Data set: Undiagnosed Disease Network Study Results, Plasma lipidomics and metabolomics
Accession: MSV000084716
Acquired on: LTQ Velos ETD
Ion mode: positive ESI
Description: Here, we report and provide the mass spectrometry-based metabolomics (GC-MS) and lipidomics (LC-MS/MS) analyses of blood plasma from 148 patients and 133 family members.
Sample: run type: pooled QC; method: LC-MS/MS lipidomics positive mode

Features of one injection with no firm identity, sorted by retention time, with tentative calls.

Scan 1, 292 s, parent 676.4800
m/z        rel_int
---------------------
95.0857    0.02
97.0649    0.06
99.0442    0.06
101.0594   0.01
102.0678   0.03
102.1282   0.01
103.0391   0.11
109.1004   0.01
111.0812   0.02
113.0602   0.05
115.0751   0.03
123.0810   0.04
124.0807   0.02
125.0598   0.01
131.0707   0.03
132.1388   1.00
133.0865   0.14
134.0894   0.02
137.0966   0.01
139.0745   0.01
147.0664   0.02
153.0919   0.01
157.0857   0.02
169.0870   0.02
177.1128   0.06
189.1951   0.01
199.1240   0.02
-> Ranked ion formulas (unconfirmed): C39H66NO8+ (86% of fragment height). The first would be C39H65NO8 as [M+H]+. If C39H66NO8+: fragment formulas: 132.1388 C7H18NO+, 123.0810 C8H11O+, 113.0602 C6H9O2+, 103.0391 C4H7O3+, 99.0442 C5H7O2+, 97.0649 C6H9O+. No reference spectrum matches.

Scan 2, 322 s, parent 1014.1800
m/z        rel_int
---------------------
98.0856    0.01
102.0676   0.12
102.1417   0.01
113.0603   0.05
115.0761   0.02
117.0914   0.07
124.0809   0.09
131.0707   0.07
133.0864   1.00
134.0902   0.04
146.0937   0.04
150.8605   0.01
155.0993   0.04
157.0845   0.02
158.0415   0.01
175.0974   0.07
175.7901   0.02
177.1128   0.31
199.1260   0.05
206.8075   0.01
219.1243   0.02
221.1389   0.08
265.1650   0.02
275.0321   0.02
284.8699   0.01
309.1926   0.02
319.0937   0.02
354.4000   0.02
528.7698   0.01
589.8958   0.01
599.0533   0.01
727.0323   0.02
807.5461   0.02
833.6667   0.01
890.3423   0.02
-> Fragments with one fitting formula: 133.0864 C6H13O3+, 131.0707 C6H11O3+, 117.0914 C6H13O2+, 113.0603 C6H9O2+. Commonly read as 133.0864 (polyethylene glycol unit), though other structures fit. No formula scored well. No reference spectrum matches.

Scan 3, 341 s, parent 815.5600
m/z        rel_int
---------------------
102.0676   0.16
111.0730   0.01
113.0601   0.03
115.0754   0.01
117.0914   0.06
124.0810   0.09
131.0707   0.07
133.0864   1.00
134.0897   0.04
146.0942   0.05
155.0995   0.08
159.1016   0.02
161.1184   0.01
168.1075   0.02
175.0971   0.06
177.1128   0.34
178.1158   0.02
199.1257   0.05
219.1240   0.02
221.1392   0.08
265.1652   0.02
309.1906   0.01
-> Fragments with one fitting formula: 133.0864 C6H13O3+, 131.0707 C6H11O3+, 117.0914 C6H13O2+. Commonly read as 133.0864 (polyethylene glycol unit), though other structures fit. No formula scored well. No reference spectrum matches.

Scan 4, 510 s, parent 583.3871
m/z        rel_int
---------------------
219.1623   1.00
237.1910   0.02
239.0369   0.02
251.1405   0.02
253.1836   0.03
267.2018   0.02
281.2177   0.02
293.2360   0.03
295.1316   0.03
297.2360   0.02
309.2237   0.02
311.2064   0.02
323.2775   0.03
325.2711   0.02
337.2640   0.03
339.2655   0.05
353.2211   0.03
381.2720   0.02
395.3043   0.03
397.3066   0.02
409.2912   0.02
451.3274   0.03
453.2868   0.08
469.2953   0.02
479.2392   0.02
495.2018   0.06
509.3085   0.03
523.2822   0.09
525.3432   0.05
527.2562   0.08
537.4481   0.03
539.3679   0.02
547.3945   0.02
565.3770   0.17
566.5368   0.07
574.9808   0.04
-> Mass differences fit H2O to 565.3770. Ranked ion formulas (unconfirmed): C33H51N4O5+ (65% of fragment height). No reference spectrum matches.
